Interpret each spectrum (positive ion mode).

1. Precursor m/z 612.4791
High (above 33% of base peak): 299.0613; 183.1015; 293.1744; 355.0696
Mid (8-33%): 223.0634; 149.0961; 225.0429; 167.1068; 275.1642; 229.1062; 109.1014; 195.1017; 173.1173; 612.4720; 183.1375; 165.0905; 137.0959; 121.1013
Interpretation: Fragments with one fitting formula: 173.1173 C9H17O3+, 167.1068 C10H15O2+, 149.0961 C10H13O+, 137.0959 C9H13O+, 109.1014 C8H13+. Formula: undetermined. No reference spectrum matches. Retention 485 s.

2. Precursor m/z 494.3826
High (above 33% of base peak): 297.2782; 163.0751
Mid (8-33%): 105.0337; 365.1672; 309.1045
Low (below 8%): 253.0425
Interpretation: Formula: undetermined. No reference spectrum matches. Retention 495 s.

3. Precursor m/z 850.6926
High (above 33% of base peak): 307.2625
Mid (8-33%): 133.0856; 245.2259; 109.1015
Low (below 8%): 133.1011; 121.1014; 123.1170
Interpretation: Fragments with one fitting formula: 133.0856 C6H13O3+, 109.1015 C8H13+. Formula: undetermined. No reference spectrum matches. Retention 498 s.

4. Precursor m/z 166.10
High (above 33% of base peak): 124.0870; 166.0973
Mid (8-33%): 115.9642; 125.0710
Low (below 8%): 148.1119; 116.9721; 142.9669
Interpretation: Formula: undetermined. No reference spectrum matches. Retention 488 s.

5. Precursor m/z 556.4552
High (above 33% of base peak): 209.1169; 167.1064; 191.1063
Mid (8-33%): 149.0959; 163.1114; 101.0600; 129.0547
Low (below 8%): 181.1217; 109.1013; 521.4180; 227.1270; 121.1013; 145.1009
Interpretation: Fragments with one fitting formula: 163.1114 C11H15O+, 149.0959 C10H13O+, 129.0547 C6H9O3+, 109.1013 C8H13+, 101.0600 C5H9O2+. Formula: undetermined. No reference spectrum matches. Retention 490 s.

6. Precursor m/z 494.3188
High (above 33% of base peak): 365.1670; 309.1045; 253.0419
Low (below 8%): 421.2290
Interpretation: Formula: undetermined. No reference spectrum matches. Retention 484 s.

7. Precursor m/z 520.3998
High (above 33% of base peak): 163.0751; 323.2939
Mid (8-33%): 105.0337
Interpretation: Formula: undetermined. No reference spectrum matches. Retention 498 s.

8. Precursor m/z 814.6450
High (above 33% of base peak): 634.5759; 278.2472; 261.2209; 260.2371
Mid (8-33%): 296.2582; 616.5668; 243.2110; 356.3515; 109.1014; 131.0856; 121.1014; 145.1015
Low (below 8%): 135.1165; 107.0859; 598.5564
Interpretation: Fragments with one fitting formula: 145.1015 C11H13+, 135.1165 C10H15+, 131.0856 C10H11+, 109.1014 C8H13+, 107.0859 C8H11+. Formula: undetermined. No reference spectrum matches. Retention 485 s.

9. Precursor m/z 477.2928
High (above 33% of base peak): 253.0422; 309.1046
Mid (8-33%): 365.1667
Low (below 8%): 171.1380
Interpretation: Fragments with one fitting formula: 171.1380 C10H19O2+. Formula: undetermined. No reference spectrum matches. Retention 485 s.

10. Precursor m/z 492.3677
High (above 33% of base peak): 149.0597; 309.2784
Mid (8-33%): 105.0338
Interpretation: Formula: undetermined. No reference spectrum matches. Retention 480 s.

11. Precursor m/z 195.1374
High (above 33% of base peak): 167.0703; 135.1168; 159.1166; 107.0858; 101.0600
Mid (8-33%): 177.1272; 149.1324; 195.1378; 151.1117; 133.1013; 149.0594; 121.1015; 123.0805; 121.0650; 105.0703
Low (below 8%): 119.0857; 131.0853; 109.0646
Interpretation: Fragments with one fitting formula: 151.1117 C10H15O+, 149.1324 C11H17+, 135.1168 C10H15+, 133.1013 C10H13+, 123.0805 C8H11O+, 121.0650 C8H9O+, 119.0857 C9H11+, 109.0646 C7H9O+, 107.0858 C8H11+, 105.0703 C8H9+, 101.0600 C5H9O2+. Formula: undetermined. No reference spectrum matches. Retention 482 s.

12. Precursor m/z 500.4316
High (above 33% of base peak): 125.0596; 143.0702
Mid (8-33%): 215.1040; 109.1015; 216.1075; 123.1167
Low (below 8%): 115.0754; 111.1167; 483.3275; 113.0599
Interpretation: Fragments with one fitting formula: 143.0702 C7H11O3+, 125.0596 C7H9O2+, 123.1167 C9H15+, 115.0754 C6H11O2+, 111.1167 C8H15+, 109.1015 C8H13+. Formula: undetermined. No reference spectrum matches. Retention 499 s.

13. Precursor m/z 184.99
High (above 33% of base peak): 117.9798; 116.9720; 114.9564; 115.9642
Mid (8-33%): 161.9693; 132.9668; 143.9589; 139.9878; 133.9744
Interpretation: Reads as inorganic or metal-containing ion. Retention 500 s.

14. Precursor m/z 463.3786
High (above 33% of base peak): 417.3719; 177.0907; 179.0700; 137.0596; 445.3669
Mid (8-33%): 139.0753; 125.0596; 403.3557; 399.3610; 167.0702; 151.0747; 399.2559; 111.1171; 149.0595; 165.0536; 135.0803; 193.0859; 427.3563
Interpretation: Fragments with one fitting formula: 135.0803 C9H11O+, 125.0596 C7H9O2+, 111.1171 C8H15+. Formula: undetermined. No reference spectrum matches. Retention 489 s.

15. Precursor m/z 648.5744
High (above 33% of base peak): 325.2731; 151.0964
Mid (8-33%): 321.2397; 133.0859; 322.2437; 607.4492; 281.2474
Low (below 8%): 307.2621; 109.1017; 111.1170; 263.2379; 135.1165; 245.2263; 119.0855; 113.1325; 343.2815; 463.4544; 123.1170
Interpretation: Fragments with one fitting formula: 151.0964 C6H15O4+, 135.1165 C10H15+, 133.0859 C6H13O3+, 119.0855 C9H11+, 113.1325 C8H17+, 111.1170 C8H15+, 109.1017 C8H13+. Formula: undetermined. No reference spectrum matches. Retention 491 s.

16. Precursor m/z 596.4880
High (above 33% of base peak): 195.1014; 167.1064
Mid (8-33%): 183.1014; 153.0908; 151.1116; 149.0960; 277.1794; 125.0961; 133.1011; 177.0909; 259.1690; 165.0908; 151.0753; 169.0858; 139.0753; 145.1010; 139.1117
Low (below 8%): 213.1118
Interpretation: Fragments with one fitting formula: 151.1116 C10H15O+, 149.0960 C10H13O+, 145.1010 C11H13+, 139.1117 C9H15O+, 133.1011 C10H13+, 125.0961 C8H13O+. Formula: undetermined. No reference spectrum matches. Retention 498 s.

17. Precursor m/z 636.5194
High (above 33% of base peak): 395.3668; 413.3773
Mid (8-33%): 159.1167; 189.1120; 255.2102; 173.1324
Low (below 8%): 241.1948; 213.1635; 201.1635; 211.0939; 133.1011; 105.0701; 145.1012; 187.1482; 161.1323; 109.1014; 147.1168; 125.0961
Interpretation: Fragments with one fitting formula: 173.1324 C13H17+, 161.1323 C12H17+, 159.1167 C12H15+, 145.1012 C11H13+, 133.1011 C10H13+, 109.1014 C8H13+, 105.0701 C8H9+. Formula: undetermined. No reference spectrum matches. Retention 483 s.

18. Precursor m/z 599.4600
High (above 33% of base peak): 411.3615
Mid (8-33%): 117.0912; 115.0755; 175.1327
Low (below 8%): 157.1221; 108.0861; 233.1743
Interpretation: Fragments with one fitting formula: 157.1221 C9H17O2+, 117.0912 C6H13O2+, 115.0755 C6H11O2+. Formula: undetermined. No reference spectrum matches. Retention 500 s.

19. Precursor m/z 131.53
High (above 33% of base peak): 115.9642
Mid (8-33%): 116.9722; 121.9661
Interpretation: Reads as inorganic or metal-containing ion. Retention 501 s.

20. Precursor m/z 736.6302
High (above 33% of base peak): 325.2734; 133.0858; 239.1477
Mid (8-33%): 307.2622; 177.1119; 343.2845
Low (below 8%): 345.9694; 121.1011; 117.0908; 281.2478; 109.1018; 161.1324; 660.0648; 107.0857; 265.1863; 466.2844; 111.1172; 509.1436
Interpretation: Fragments with one fitting formula: 161.1324 C12H17+, 133.0858 C6H13O3+, 117.0908 C6H13O2+, 111.1172 C8H15+, 107.0857 C8H11+. Formula: undetermined. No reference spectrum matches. Retention 485 s.

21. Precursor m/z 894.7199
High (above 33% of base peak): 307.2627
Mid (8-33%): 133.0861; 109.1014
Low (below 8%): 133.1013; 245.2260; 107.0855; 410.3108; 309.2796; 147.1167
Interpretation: Fragments with one fitting formula: 133.1013 C10H13+, 133.0861 C6H13O3+, 109.1014 C8H13+, 107.0855 C8H11+. Formula: undetermined. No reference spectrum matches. Retention 496 s.

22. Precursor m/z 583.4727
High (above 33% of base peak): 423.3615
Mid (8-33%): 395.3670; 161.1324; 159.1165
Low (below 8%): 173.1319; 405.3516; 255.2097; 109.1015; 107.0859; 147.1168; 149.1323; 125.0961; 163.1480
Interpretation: Fragments with one fitting formula: 173.1319 C13H17+, 161.1324 C12H17+, 159.1165 C12H15+, 109.1015 C8H13+, 107.0859 C8H11+. Formula: undetermined. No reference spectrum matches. Retention 484 s.

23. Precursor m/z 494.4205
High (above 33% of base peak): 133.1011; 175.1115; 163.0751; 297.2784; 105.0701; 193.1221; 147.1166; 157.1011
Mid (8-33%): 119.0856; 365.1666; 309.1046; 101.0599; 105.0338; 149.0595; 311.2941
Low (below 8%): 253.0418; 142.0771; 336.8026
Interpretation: Fragments with one fitting formula: 157.1011 C12H13+, 147.1166 C11H15+, 133.1011 C10H13+, 119.0856 C9H11+, 105.0701 C8H9+, 101.0599 C5H9O2+. Formula: undetermined. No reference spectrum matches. Retention 498 s.

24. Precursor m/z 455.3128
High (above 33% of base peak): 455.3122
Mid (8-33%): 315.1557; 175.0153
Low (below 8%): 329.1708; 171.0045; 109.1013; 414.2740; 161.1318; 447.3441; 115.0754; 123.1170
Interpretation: Fragments with one fitting formula: 161.1318 C12H17+, 123.1170 C9H15+, 115.0754 C6H11O2+, 109.1013 C8H13+. Formula: undetermined. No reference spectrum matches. Retention 483 s.

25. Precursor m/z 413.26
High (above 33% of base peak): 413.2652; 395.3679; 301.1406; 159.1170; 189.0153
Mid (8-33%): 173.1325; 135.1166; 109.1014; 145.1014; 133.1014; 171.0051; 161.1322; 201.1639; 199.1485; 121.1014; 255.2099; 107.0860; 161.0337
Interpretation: Fragments with one fitting formula: 173.1325 C13H17+, 161.1322 C12H17+, 159.1170 C12H15+, 145.1014 C11H13+, 135.1166 C10H15+, 133.1014 C10H13+, 109.1014 C8H13+, 107.0860 C8H11+. Formula: undetermined. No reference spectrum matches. Retention 488 s.

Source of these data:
The study covers: Homo sapiens, Felis catus
MS platform: qExactive
Extract: 70% methanol swab extract
Method: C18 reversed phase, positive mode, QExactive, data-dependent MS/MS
Study: Fermentation Festival Samples GNPS
Repository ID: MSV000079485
